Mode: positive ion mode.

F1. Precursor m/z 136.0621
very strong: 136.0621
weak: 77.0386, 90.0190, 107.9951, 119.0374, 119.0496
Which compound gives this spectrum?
The ion is C5H6N5+. RT 3.1 min.

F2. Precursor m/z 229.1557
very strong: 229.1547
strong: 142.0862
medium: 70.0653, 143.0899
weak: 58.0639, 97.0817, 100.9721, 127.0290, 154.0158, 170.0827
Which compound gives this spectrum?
The ion is C11H21N2O3+. This scan alone may not settle the call. RT 4.2 min.
Possible structures for C11H20N2O3 [M]+ (probability): Tmap, CC(C(=O)N1CCCC1C(=O)[O-])[N+](C)(C)C, p=30%; other, p=70%

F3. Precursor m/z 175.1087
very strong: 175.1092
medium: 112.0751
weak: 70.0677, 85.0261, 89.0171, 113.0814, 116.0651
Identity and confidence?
The ion is C7H15N2O3+. This scan alone may not settle the call. RT 1.5 min.

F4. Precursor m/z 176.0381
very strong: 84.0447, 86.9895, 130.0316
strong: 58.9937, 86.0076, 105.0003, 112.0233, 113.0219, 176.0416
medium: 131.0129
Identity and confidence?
Mass differences fit CH2O2 to 130.0316. The ion is C6H10NO3S+. Likely class: Carboxylic acids and derivatives. This scan alone may not settle the call. RT 3.0 min.
Possible structures (probability): 2-acetyl-1,3-thiazolidine-4-carboxylic acid, CC(=O)C1NC(C(=O)O)CS1 as [M+H]+, p=32%; 2-(1,2-dihydroxyethyl)-1,3-thiazolidine-4-carboxylic acid, O=C(O)C1CSC(C(O)CO)N1 as [M+H-H2O]+, p=4%; O=CCC1NC(C(=O)O)CS1 as [M+H]+ (in silico), p=3%; other, p=61%

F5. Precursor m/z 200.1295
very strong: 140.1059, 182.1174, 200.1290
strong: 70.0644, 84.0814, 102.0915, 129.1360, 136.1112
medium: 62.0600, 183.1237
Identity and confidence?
Mass differences fit H2O to 182.1174. Ion C10H18NO3+, likely [M+H]+ of C10H17NO3; structure open. This scan alone may not settle the call. RT 2.4 min.
Possible structures for C10H17NO3 [M+H]+ (probability): 2-[1-(2-methylpropanoyl)pyrrolidin-2-yl]acetic acid, CC(C)C(=O)N1CCCC1CC(=O)O, p=21%; other, p=79%

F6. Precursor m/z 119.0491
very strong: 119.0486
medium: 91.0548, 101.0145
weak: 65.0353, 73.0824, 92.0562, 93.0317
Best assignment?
Ion formula probably C8H7O+. This scan alone may not settle the call. RT 2.5 min.

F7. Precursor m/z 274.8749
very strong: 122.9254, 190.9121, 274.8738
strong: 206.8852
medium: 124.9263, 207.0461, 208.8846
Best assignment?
Likely inorganic or metal-containing ion. RT 1.1 min.

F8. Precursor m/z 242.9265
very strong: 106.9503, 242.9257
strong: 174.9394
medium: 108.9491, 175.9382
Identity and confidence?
Likely inorganic or metal-containing ion. RT 1.1 min.

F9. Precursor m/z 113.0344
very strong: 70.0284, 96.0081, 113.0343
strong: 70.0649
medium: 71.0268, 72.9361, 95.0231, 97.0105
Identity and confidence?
Mass differences fit NH3 to 96.0081, H2O to 95.0231, HNCO to 70.0284. [M+H]+ of C4H4N2O2, probably Uracil, O=c1cc[nH]c(=O)[nH]1. RT 2.4 min.
Possible structures for C4H4N2O2 [M+H]+ (probability): Uracil, O=c1cc[nH]c(=O)[nH]1, p=76%; other, p=24%

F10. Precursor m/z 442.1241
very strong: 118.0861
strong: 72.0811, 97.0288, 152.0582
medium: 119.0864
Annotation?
Fragments with one fitting formula: 119.0864 C9H11+, 118.0861 C5H12NO2+, 72.0811 C4H10N+. Tentative formulas, best first: C14H25N3O11P+ 0.19. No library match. RT 1.5 min.

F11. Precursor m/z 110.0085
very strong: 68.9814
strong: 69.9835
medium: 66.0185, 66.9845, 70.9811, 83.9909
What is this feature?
Likely inorganic or metal-containing ion. RT 1.0 min.

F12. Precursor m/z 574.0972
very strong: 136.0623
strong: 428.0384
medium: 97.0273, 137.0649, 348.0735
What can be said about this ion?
Mass differences fit C6H10O4 to 428.0384. Ion C16H26N5O14P2+, likely [M+H]+ of C16H25N5O14P2; structure open. RT 2.3 min.
Possible structures for C16H25N5O14P2 [M+H]+ (probability): CC1OC(OP(=O)(O)OP(=O)(O)OCC2OC(n3cnc4c(N)ncnc43)C(O)C2O)C(O)C(O)C1O, p=17%; CC(OP(=O)(OCC1OC(n2cnc3c(N)ncnc32)C(O)C1O)OP(=O)(O)O)C(O)C(O)C(O)C=O, p=4%; other, p=79%

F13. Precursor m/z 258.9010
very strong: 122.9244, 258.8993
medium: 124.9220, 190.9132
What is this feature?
Likely inorganic or metal-containing ion. RT 1.1 min.

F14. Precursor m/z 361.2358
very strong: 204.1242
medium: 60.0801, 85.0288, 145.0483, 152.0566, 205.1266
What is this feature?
Fragments with one fitting formula: 85.0288 C4H5O2+, 60.0801 C3H10N+. Tentative formulas, best first: C17H33N2O6+ 0.35. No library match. RT 1.9 min.

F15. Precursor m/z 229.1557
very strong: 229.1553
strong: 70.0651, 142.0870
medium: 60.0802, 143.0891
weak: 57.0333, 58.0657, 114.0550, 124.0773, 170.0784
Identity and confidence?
[M]+ of C11H21N2O3; best candidate, uncertain: Tmap, CC(C(=O)N1CCCC1C(=O)[O-])[N+](C)(C)C. RT 3.1 min.
Possible structures for C11H20N2O3 [M]+ (probability): Tmap, CC(C(=O)N1CCCC1C(=O)[O-])[N+](C)(C)C, p=68%; other, p=32%

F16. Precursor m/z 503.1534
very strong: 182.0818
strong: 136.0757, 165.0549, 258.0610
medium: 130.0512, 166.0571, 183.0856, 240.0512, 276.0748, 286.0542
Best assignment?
Main product ions: 182.0818 C9H12NO3+, 165.0549 C9H9O3+, 136.0757 C8H10NO+. Ion formula probably C20H27N2O13+. RT 2.5 min.
Possible structures for C20H26N2O13 [M+H]+ (probability): O=C(O)CCC(NC(=O)C(O)C(O)C(O)C(O)C(=O)O)C(=O)NC(Cc1ccc(O)cc1)C(=O)O (in silico), p=13%; other, p=87%

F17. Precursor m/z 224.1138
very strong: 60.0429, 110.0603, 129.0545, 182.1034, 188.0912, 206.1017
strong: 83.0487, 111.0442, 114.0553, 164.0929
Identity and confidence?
Mass differences fit H2O to 206.1017, 2 H2O to 188.0912. Assigned ions: 206.1017 C8H16NO5+, 188.0912 C8H14NO4+, 182.1034 C6H16NO5+. Ion C8H18NO6+, likely [M+H]+ of C8H17NO6; structure open. RT 1.4 min.
Possible structures for C8H17NO6 [M+H]+ (probability): N-(1,3,4,5,6-pentahydroxyhexan-2-yl)acetamide, CC(=O)NC(CO)C(O)C(O)C(O)CO, p=45%; N-[(2S,3R,4R,5R)-2,3,4,5,6-pentahydroxyhexyl]acetamide, CC(=O)NCC(O)C(O)C(O)C(O)CO, p=10%; CC(=O)NC(CO)C(O)C(CO)OCO, p=4%; other, p=41%

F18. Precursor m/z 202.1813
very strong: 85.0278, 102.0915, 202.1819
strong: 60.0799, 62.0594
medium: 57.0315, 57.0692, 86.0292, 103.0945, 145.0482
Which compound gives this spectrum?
Fragments with one fitting formula: 62.0594 C2H8NO+. Tentative formulas, best first: C11H24NO2+ 0.63. Top candidate: [M+H]+ of C11H23NO2. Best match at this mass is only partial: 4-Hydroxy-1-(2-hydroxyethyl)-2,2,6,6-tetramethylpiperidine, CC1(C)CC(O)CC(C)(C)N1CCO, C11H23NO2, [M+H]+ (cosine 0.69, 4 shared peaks). RT 2.2 min.

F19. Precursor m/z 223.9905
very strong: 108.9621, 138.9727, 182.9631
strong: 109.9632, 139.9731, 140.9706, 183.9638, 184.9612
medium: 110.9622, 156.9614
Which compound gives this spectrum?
Likely inorganic or metal-containing ion. RT 1.1 min.

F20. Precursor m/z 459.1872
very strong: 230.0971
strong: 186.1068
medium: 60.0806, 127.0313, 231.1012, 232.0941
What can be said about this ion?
[2M+H]+ of C9H15N3O2S; best candidate, uncertain: Ergothioneine, C[N+](C)(C)C(Cc1cnc([S-])[nH]1)C(=O)O. This ion alone may not settle the call. RT 1.5 min.

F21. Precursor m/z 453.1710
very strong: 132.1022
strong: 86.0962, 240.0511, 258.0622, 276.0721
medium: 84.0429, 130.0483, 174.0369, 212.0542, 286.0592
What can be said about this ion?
Main product ions: 132.1022 C6H14NO2+, 86.0962 C5H12N+. Ion formula probably C17H29N2O12+. RT 2.5 min.

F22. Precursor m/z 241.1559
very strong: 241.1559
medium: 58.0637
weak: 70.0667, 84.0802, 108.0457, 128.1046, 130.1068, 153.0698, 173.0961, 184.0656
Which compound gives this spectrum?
Ion formula probably C12H21N2O3+. This scan alone may not settle the call. RT 2.3 min.

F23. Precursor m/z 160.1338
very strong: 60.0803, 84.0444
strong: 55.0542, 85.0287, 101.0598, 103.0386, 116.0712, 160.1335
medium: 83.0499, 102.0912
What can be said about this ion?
Mass differences fit C3H9N to 101.0598. Fragments: 116.0712 C5H10NO2+, 101.0598 C5H9O2+, 84.0444 C4H6NO+, 60.0803 C3H10N+. [M]+ of C8H18NO2; best candidate, uncertain: (2-hydroxy-4-oxopentyl)-trimethylazanium, CC(=O)CC(O)C[N+](C)(C)C. RT 1.6 min.
Possible structures (probability): (2-hydroxy-4-oxopentyl)-trimethylazanium, CC(=O)CC(O)C[N+](C)(C)C as [M]+, p=54%; 4-aminovaleric acid betaine, CC(CCC(=O)[O-])[N+](C)(C)C as [M+H]+, p=4%; other, p=42%

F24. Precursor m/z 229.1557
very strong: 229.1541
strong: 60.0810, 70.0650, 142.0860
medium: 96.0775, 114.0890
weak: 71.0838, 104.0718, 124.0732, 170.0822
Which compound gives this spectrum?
Assigned ions: 170.0822 C8H12NO3+, 142.0860 C7H12NO2+, 70.0650 C4H8N+, 60.0810 C3H10N+. [M]+ of C11H21N2O3; best candidate, uncertain: Tmap, CC(C(=O)N1CCCC1C(=O)[O-])[N+](C)(C)C. Likely class: Carboxylic acids and derivatives. RT 2.6 min.
Possible structures for C11H20N2O3 [M]+ (probability): Tmap, CC(C(=O)N1CCCC1C(=O)[O-])[N+](C)(C)C, p=68%; other, p=32%

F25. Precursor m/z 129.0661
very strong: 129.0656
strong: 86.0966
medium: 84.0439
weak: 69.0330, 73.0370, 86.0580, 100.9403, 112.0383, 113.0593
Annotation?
Mass differences fit CH3NO to 84.0439. Ion formula probably C5H9N2O2+. This scan alone may not settle the call. RT 3.3 min.

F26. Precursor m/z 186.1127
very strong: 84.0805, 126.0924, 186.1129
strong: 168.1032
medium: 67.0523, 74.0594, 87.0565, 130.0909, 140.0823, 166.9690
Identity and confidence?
Ion C9H16NO3+, likely [M+H]+ of C9H15NO3; structure open. This scan alone may not settle the call. RT 1.8 min.

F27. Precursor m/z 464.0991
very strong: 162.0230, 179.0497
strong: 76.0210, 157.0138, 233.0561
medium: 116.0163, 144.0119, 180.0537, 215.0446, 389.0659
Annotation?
Mass differences fit C2H5NO2 to 389.0659. Tentative formulas, best first: C16H22N3O11S+ 0.08. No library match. RT 5.1 min.

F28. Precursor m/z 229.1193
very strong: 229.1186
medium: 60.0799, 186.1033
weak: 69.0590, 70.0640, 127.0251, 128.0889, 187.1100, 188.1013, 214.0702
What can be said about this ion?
Fragments with one fitting formula: 70.0640 C4H8N+, 60.0799 C3H10N+. No formula scored well. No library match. RT 1.6 min.

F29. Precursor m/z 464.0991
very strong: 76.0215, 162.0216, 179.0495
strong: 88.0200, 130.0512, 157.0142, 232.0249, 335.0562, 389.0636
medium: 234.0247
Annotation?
Mass differences fit C2H5NO2 to 389.0636, C5H7NO3 to 335.0562. No formula scored well. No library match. RT 3.5 min.

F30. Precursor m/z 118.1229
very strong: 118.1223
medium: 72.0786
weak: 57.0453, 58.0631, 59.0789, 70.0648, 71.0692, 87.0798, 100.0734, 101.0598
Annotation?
Mass differences fit CH5N to 87.0798. Fragments: 87.0798 C5H11O+, 70.0648 C4H8N+. Ion C6H16NO+, likely [M+H]+ of C6H15NO; structure open. RT 1.5 min.

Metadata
Species: Homo sapiens
Mass spectrometer: 6545 Q-TOF LC/MS
Preparation in this study: 5 million A549 cells extracted with cold methanol/water, lyophilized, redissolved in acetonitrile/water; Agilent 1290 UHPLC with Poroshell 120 SB-C18 column, Agilent 6545 Q-TOF.
Sample: strain: A549; material: lung cancer cell lysate
Title: Metabolomics Workbench ST001610 - GNPS Control (DMSO 0.1%; v/v) and 10 uM DRB18 treated A549 lung cancer cells in vitro for 48 hours
Repository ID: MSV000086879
